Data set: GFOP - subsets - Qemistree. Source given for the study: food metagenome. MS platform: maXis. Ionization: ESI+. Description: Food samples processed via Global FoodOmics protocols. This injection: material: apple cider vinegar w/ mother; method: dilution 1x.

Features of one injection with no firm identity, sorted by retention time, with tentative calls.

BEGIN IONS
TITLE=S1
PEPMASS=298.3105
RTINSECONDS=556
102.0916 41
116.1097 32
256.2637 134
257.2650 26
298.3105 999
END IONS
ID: Tentatively N-ethylheptadecanamide, CCCCCCCCCCCCCCCCC(=O)NCC or a related isomer (C19H39NO, [M+H]+). Likely class: Fatty Acyls.
Peaks:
- 102.0916 C5H12NO+
- 256.2637 C16H34NO+
- 298.3105 precursor

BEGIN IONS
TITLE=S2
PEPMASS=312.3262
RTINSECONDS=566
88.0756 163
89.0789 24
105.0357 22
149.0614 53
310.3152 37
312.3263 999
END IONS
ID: The ion is C20H42NO+. A better scan would help confirm this.
Peaks:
- 88.0756 C4H10NO+
- 312.3263 precursor

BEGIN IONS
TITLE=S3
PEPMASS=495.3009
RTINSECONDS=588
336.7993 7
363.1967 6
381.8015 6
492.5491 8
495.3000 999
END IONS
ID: The ion is C29H45NaO3P+. This ion alone may not settle the call.

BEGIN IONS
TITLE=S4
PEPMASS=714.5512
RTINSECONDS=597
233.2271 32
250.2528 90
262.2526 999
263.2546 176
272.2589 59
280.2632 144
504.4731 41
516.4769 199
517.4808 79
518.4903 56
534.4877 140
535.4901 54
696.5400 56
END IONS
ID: A weak lead: HexCer 34:2;O3, C40H75NO9, [M+H]+.
Peaks:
- 250.2528 C17H32N+
- 262.2526 C18H32N+
- 272.2589 C16H34NO2+
- 280.2632 C18H34NO+
- 516.4769 C34H62NO2+
- 518.4903 C34H64NO2+
- 534.4877 C34H64NO3+
- 696.5400 C40H74NO8+

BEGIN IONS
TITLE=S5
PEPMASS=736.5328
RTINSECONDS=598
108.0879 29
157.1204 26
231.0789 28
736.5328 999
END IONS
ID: The ion is C40H75NNaO9+. This ion alone may not settle the call.

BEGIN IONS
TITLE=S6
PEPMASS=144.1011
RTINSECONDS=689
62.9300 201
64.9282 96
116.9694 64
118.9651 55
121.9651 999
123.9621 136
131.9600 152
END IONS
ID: Reads as inorganic or metal-containing ion.

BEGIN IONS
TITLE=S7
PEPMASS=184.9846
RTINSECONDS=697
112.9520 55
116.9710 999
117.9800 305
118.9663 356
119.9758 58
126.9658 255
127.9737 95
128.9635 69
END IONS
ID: Reads as inorganic or metal-containing ion.

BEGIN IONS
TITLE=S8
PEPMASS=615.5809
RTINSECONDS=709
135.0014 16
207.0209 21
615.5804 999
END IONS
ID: Reads as inorganic or metal-containing ion. A better scan would help confirm this.

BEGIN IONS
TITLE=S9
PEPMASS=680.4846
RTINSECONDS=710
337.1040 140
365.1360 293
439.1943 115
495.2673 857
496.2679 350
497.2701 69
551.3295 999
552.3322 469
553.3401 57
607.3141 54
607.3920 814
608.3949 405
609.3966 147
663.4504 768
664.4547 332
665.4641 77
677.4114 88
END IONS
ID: Likely Tris(2,4-di-tert-butylphenyl)phosphate, CC(C)(C)c1ccc(OP(=O)(Oc2ccc(C(C)(C)C)cc2C(C)(C)C)Oc2ccc(C(C)(C)C)cc2C(C)(C)C)c(C(C)(C)C)c1 (C42H63O4P, [M+NH4]+). Likely class: Organic phosphoric acids and derivatives.
Peaks:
- 495.2673 C30H40O4P+
- 551.3295 C34H48O4P+
- 607.3920 C38H56O4P+
- 663.4504 C42H64O4P+
Structure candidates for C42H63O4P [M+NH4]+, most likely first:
- Tris(2,4-di-tert-butylphenyl)phosphate, CC(C)(C)c1ccc(OP(=O)(Oc2ccc(C(C)(C)C)cc2C(C)(C)C)Oc2ccc(C(C)(C)C)cc2C(C)(C)C)c(C(C)(C)C)c1 (0.82)
- other (0.18)

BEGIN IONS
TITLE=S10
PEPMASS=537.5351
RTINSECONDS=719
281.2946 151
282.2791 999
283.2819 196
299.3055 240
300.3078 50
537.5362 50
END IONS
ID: Tentatively N-[2-(hexadecanoylamino)ethyl]hexadecanamide, CCCCCCCCCCCCCCCC(=O)NCCNC(=O)CCCCCCCCCCCCCCC or a related isomer (C34H68N2O2, [M+H]+). Likely class: Fatty Acyls.
Peaks:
- 281.2946 C18H37N2+
- 282.2791 C18H36NO+
- 299.3055 C18H39N2O+
- 537.5362 precursor
Structure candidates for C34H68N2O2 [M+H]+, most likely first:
- N-[2-(hexadecanoylamino)ethyl]hexadecanamide, CCCCCCCCCCCCCCCC(=O)NCCNC(=O)CCCCCCCCCCCCCCC (0.68)
- other (0.32)

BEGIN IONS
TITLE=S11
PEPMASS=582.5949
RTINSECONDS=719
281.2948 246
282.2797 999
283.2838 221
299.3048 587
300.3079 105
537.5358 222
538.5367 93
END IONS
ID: Likely N-[2-(hexadecanoylamino)ethyl]octadecanamide, CCCCCCCCCCCCCCCCCC(=O)NCCNC(=O)CCCCCCCCCCCCCCC or a close isomer (C36H72N2O2, [M+NH4]+).
Peaks:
- 281.2948 C18H37N2+
- 282.2797 C18H36NO+
- 299.3048 C18H39N2O+
- 537.5358 C34H69N2O2+
Structure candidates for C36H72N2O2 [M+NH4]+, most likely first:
- N-[2-(hexadecanoylamino)ethyl]octadecanamide, CCCCCCCCCCCCCCCCCC(=O)NCCNC(=O)CCCCCCCCCCCCCCC (0.71)
- other (0.29)

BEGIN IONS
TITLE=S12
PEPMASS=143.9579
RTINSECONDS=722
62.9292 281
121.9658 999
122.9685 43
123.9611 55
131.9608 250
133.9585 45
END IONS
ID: Reads as inorganic or metal-containing ion.

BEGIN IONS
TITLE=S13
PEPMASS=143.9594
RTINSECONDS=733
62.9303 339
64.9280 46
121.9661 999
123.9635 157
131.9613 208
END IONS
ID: Reads as inorganic or metal-containing ion.

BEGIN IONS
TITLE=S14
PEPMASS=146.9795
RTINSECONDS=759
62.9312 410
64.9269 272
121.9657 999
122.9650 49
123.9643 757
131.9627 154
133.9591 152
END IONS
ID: Reads as inorganic or metal-containing ion.

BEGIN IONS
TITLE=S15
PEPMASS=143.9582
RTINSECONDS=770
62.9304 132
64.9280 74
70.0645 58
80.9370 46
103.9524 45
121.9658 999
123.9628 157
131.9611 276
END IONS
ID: Reads as inorganic or metal-containing ion.
